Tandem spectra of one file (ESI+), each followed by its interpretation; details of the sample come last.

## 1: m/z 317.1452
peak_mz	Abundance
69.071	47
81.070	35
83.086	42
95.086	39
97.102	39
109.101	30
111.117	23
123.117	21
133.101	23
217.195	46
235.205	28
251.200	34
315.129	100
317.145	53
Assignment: Ion formula probably C22H22P+. Possibly formed in the source. RT = 26.8 min

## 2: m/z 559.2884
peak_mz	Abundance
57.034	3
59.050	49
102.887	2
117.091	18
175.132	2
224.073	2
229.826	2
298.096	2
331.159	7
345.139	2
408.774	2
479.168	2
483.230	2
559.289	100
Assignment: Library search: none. No formula scored well. Fragments with one fitting formula: 117.091 C6H13O2+, 59.050 C3H7O+, 57.034 C3H5O+. RT = 26.7 min

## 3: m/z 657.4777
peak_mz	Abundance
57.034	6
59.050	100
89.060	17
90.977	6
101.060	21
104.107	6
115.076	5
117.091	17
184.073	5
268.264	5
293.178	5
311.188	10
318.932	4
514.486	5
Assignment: Likely PPG (11), CC(O)COC(C)COC(C)COC(C)COC(C)COC(C)COC(C)COC(C)COC(C)COC(C)COC(C)CO (C33H68O12, [M+H]+). Likely class: Organooxygen compounds. RT = 26.8 min.
Candidates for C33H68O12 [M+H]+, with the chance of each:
- PPG (11), CC(O)COC(C)COC(C)COC(C)COC(C)COC(C)COC(C)COC(C)COC(C)COC(C)COC(C)CO, p=88%
- other, p=12%
Peak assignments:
- m/z 57.034 C3H5O+
- m/z 59.050 C3H7O+
- m/z 89.060 C4H9O2+
- m/z 101.060 C5H9O2+
- m/z 115.076 C6H11O2+
- m/z 117.091 C6H13O2+

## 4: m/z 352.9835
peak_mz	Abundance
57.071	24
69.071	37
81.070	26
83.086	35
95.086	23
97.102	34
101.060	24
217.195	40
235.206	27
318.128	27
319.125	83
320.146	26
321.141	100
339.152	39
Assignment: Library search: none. No formula scored well. Fragments with one fitting formula: 101.060 C5H9O2+, 97.102 C7H13+, 95.086 C7H11+, 83.086 C6H11+, 81.070 C6H9+, 69.071 C5H9+. RT = 26.8 min

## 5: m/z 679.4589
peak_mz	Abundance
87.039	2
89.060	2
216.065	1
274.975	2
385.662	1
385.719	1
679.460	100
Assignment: Ion formula probably C33H68NaO12+. Another ion of the same compound would help confirm this. RT = 26.7 min

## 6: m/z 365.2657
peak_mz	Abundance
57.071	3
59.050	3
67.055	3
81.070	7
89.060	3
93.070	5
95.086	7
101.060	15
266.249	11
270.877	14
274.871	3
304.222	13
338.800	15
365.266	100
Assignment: Tentatively the lipid MG 17:1 (C20H38O4, [M+Na]+). Another ion of the same compound would help confirm this. RT = 26.7 min.
Peak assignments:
- m/z 57.071 C4H9+
- m/z 59.050 C3H7O+
- m/z 67.055 C5H7+
- m/z 81.070 C6H9+
- m/z 93.070 C7H9+
- m/z 95.086 C7H11+
- m/z 101.060 C5H9O2+
- m/z 365.266 C20H38NaO4+ precursor

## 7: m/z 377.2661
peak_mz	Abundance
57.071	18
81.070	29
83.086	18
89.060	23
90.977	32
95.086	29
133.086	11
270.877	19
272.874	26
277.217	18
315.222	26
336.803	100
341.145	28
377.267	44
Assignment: Ion formula probably C21H38NaO4+. This spectrum alone may not be enough to confirm it. Much of the strong signal is not assigned to this ion. RT = 26.7 min

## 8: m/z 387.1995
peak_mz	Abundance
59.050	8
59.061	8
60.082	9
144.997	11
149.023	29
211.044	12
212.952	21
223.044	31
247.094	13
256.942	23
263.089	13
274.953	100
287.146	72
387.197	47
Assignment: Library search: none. No formula scored well. Fragments with one fitting formula: 149.023 C8H5O3+, 59.050 C3H7O+. RT = 26.7 min

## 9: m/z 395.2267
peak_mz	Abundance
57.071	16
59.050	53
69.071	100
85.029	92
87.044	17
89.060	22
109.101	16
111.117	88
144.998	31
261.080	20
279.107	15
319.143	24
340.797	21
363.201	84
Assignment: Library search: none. No formula scored well. Losses from the precursor: CH4O to 363.201. Fragments with one fitting formula: 111.117 C8H15+, 109.101 C8H13+, 89.060 C4H9O2+, 87.044 C4H7O2+, 85.029 C4H5O2+, 69.071 C5H9+, 57.071 C4H9+. RT = 26.9 min

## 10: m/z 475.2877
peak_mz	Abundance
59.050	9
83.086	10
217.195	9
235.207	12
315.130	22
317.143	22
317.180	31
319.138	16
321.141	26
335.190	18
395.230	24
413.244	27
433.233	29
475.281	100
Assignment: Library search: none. No formula scored well. Fragments with one fitting formula: 83.086 C6H11+. RT = 26.8 min

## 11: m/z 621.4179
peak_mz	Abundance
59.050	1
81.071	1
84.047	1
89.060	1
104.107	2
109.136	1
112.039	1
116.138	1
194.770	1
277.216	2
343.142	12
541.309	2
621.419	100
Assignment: Ion formula C30H62NaO11+; adduct and structure open. Another ion of the same compound would help confirm this. RT = 26.7 min

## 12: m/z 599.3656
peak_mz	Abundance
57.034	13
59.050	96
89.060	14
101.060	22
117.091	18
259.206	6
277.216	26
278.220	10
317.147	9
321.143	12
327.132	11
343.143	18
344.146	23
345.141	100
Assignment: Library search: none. No formula scored well. Fragments with one fitting formula: 117.091 C6H13O2+, 101.060 C5H9O2+, 89.060 C4H9O2+. RT = 26.8 min

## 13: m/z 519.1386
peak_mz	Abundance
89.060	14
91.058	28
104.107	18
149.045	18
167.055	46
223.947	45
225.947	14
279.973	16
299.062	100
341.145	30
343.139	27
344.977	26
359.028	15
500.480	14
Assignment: Likely siloxane background ion. A better scan would help confirm this. RT = 26.7 min

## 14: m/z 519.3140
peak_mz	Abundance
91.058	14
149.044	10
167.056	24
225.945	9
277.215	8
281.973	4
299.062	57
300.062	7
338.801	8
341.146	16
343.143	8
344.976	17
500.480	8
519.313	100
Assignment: Likely siloxane background ion. RT = 26.7 min

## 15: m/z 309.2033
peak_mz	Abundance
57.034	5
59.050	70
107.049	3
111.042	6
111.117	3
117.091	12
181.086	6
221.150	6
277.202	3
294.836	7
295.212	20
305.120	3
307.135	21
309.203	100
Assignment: Tentatively 2,2,4-Trimethyl-1,3-pentadienol diisobutyrate, CC(C)C(=O)OCC(C)(C)C(OC(=O)C(C)C)C(C)C (C16H30O4, [M+Na]+). RT = 26.8 min.
Candidates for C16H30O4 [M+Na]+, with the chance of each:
- 2,2,4-Trimethyl-1,3-pentadienol diisobutyrate, CC(C)C(=O)OCC(C)(C)C(OC(=O)C(C)C)C(C)C, p=51%
- other, p=49%
Peak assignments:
- m/z 57.034 C3H5O+
- m/z 59.050 C3H7O+
- m/z 107.049 C7H7O+
- m/z 111.042 C4H8NaO2+
- m/z 111.117 C8H15+
- m/z 117.091 C6H13O2+
- m/z 309.203 C16H30NaO4+ precursor

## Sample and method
Species: Vulcanidas insolatus
Instrument: Q Exactive
Preparation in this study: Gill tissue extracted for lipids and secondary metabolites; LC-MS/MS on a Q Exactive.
Material: gill tissue
Data set: Bathymodiolus comp
